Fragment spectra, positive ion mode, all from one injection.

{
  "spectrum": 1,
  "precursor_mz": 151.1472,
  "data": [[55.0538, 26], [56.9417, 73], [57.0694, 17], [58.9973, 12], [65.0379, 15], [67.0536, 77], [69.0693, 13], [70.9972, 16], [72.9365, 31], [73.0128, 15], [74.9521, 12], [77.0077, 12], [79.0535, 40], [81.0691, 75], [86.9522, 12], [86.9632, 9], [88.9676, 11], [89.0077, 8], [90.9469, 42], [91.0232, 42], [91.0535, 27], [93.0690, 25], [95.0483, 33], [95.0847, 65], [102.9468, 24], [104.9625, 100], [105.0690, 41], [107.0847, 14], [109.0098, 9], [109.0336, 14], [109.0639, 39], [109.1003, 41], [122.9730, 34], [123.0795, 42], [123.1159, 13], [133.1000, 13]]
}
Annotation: Precursor loses C2H4 to 123.1159, C3H6 to 109.1003, C4H8 to 95.0847. Fragment formulas: 109.1003 C8H13+, 95.0847 C7H11+, 81.0691 C6H9+, 67.0536 C5H7+. Best ion formula, uncertain: C11H19+. Much of the strong signal is not assigned to this ion. It comes off at 12.5 min.

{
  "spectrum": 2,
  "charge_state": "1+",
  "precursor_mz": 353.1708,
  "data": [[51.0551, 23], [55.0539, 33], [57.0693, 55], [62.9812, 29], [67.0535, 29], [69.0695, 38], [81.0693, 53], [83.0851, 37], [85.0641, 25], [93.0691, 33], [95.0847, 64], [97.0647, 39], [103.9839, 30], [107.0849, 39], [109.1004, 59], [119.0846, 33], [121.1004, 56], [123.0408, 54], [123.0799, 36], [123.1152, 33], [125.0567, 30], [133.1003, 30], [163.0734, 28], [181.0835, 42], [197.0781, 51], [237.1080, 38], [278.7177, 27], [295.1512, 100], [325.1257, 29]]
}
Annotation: Best ion formula, uncertain: C20H26NaO4+. (p = 0.63). It comes off at 12.6 min.

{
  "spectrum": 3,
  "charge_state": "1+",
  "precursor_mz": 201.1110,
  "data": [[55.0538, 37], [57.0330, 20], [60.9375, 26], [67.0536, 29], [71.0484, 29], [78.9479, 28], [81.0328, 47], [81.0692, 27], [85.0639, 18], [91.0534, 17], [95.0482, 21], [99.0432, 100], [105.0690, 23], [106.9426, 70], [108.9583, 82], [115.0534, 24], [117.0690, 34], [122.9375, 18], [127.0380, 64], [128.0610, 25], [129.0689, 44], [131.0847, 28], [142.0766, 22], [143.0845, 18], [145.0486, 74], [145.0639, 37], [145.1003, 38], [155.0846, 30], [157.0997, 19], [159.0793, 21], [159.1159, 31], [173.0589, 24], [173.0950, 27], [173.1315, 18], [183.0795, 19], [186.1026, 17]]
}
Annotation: Precursor loses C4H8 to 145.0486, C6H10O4 to 55.0538. Fragments: 145.0486 C6H9O4+, 99.0432 C5H7O2+. Best ion formula, uncertain: C10H17O4+. (p = 0.84). It comes off at 12.6 min.

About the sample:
Instrument: Orbitrap Fusion Lumos
Study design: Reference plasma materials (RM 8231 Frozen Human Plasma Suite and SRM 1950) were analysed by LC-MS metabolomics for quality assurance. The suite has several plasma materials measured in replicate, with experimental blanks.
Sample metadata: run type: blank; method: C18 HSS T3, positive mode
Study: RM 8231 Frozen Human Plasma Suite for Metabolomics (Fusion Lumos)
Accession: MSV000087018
